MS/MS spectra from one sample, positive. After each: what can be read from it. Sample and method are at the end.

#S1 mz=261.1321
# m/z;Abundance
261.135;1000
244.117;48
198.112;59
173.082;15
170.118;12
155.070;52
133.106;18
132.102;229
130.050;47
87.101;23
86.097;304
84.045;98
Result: Fragments with one fitting formula: 86.097 C5H12N+, 84.045 C4H6NO+. Commonly read as 86.097 (leucine or isoleucine immonium), 84.045 (glutamate or glutamine fragment), though other structures fit. It comes off at 59 s.

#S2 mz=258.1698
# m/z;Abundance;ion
258.169;1000;C13H24NO4+ (precursor)
234.954;45;
215.094;40;
180.175;18;C12H22N+ (loss of CH2O4)
176.845;18;
155.072;182;
151.089;111;
151.078;21;
140.070;83;C7H10NO2+
136.077;30;C8H10NO+
124.121;23;
123.118;252;C9H15+
111.045;26;C6H7O2+
104.108;41;C5H14NO+
98.985;22;
87.045;88;C4H7O2+
84.961;26;
84.082;40;C5H10N+
81.071;38;C6H9+
Result: Ion formula probably C13H24NO4+. It comes off at 60 s.
Candidates for C13H23NO4 [M+H]+, with the chance of each: 4-oxo-4-(2,2,6,6-tetramethylpiperidin-4-yl)oxybutanoic acid, CC1(C)CC(OC(=O)CCC(=O)O)CC(C)(C)N1 0.18; not listed 0.82

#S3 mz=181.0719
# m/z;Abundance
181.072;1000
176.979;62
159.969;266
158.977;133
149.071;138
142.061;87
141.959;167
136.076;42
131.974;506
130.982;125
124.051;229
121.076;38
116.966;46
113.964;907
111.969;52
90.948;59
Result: The ion is C7H9N4O2+. Much of the strong signal is not assigned to this ion. It comes off at 60 s.

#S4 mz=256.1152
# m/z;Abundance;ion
256.115;1000;C10H19NNaO5+ (precursor)
250.940;19;
246.928;15;
239.148;109;
234.955;61;
233.924;16;
228.916;17;
218.932;17;
215.914;13;
200.920;40;
195.140;18;
182.083;15;C9H12NO3+ (loss of CH7NaO2)
177.114;13;C8H17O4+ (loss of C2H2NNaO)
151.089;135;
140.068;105;C5H11NNaO2+
136.076;108;C8H10NO+
133.088;101;
133.078;22;
125.109;13;
124.070;21;
123.118;63;C9H15+
123.110;14;
123.094;13;
110.073;57;
89.061;152;C4H9O2+
84.961;41;
83.087;13;C6H11+
81.071;19;C6H9+
Result: Ion C10H19NNaO5+, likely [M+Na]+ of C10H19NO5; structure open. This scan alone may not settle the call. It comes off at 62 s.

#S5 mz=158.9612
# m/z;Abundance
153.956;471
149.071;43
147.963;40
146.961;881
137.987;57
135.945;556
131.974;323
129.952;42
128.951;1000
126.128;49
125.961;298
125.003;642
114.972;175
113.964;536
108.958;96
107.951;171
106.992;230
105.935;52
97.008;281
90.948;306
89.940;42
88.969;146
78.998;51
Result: Likely inorganic or metal-containing ion. It comes off at 62 s.

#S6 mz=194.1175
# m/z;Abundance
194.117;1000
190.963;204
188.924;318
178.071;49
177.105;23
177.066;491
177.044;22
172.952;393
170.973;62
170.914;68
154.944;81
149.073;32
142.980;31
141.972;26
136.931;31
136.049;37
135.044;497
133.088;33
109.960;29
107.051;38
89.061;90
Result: The ion is C11H16NO2+. It comes off at 63 s.

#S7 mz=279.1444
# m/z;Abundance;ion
262.122;53;C13H16N3O3+ (loss of NH3)
256.912;73;
237.087;106;
228.917;63;
219.080;259;
218.933;65;
200.921;79;
193.100;102;
192.077;195;C9H10N3O2+ (loss of C4H9NO)
175.053;63;
173.083;76;C9H9N4+
149.023;187;C8H5O3+
107.072;70;C4H11O3+
89.061;75;
88.076;1000;C4H10NO+
84.961;48;
Result: Ion C13H19N4O3+, likely [M+H]+ of C13H18N4O3; structure open. It comes off at 63 s.

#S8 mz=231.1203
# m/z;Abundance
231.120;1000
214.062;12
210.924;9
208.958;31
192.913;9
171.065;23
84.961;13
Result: Ion formula probably C9H20NaO5+. This scan alone may not settle the call. It comes off at 63 s.

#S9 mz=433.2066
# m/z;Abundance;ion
433.207;404;C20H33O10+ (precursor)
389.180;86;C18H29O9+ (loss of C2H4O)
217.107;171;C10H17O5+
173.081;216;C8H13O4+
156.074;106;
155.070;1000;
129.055;48;C6H9O3+
127.076;46;C7H11O2+
111.044;132;C6H7O2+
83.050;60;C5H7O+
Result: Tentatively 1,4,7,14,17,20-hexaoxacyclohexacosane-8,13,21,26-tetrone, O=C1CCCCC(=O)OCCOCCOC(=O)CCCCC(=O)OCCOCCO1 (C20H32O10, [M+H]+). Class: Carboxylic acids and derivatives. It comes off at 64 s.
Candidates for C20H32O10 [M+H]+, with the chance of each: 1,4,7,14,17,20-hexaoxacyclohexacosane-8,13,21,26-tetrone, O=C1CCCCC(=O)OCCOCCOC(=O)CCCCC(=O)OCCOCCO1 0.67; not listed 0.33

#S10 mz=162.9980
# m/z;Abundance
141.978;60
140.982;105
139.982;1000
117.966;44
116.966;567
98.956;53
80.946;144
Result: Likely inorganic or metal-containing ion. It comes off at 65 s.

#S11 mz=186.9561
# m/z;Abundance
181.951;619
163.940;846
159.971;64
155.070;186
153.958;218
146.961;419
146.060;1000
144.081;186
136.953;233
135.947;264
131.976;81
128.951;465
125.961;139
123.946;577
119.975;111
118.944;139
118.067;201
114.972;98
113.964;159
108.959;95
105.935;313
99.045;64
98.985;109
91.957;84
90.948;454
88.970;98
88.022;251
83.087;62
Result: Likely inorganic or metal-containing ion. It comes off at 65 s.

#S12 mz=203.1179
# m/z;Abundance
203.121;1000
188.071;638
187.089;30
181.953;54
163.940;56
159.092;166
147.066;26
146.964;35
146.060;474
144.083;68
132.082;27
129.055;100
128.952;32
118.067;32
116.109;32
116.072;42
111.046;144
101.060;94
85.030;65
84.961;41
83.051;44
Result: The ion is C12H15N2O+. This scan alone may not settle the call. It comes off at 65 s.

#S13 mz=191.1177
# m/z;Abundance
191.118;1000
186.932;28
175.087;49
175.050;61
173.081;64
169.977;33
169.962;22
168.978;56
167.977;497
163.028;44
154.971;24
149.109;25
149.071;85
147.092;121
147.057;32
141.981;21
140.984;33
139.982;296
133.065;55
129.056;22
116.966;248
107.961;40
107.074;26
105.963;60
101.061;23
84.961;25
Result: Ion formula probably C11H15N2O+. This scan alone may not settle the call. It comes off at 66 s.

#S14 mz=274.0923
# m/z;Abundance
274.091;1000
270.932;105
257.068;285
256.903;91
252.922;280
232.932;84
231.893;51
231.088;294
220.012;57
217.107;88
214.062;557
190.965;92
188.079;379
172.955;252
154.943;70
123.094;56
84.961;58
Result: Ion formula probably C10H13N5NaO3+. This ion alone may not settle the call. It comes off at 66 s.

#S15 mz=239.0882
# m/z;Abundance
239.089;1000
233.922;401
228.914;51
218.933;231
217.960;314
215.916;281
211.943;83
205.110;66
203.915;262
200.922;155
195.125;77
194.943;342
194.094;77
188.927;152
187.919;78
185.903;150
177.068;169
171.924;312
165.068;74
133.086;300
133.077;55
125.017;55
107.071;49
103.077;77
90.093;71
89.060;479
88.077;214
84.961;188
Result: The ion is C10H16NaO5+. This ion alone may not settle the call. Much of the strong signal is not assigned to this ion. It comes off at 66 s.

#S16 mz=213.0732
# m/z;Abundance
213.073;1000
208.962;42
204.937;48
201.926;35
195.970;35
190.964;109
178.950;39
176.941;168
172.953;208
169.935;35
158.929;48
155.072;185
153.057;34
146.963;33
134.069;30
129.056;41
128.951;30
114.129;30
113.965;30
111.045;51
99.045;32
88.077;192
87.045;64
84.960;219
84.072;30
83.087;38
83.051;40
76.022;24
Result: Ion formula probably C8H14NaO5+. This scan alone may not settle the call. It comes off at 67 s.

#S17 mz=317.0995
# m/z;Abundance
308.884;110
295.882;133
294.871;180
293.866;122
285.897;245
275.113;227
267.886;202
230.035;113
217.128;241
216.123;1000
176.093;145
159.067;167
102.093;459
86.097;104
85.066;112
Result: Fragments with one fitting formula: 102.093 C5H12NO+, 86.097 C5H12N+, 85.066 C5H9O+. It comes off at 68 s.

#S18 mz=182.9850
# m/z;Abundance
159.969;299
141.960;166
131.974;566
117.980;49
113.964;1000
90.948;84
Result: Likely inorganic or metal-containing ion. It comes off at 68 s.

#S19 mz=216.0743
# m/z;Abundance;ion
216.074;844;C9H11N3NaO2+ (precursor)
199.097;111;
194.943;341;
173.081;755;
156.074;54;
155.070;1000;
129.056;237;
127.077;45;C7H11O2+ (loss of C2N3Na)
111.044;465;C6H7O2+
101.060;124;C5H9O2+
89.061;87;
87.045;45;C4H7O2+
83.050;153;C5H7O+
Result: Ion formula probably C9H11N3NaO2+. This ion alone may not settle the call. It comes off at 70 s.

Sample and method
Species: Homo sapiens
Acquired on: Q Exactive
Study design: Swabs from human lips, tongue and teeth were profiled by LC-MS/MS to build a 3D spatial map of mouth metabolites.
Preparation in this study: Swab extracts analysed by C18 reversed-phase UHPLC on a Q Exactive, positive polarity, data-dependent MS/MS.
Method: C18 RP-UHPLC, Q Exactive, positive mode
Material: mouth swab
Project: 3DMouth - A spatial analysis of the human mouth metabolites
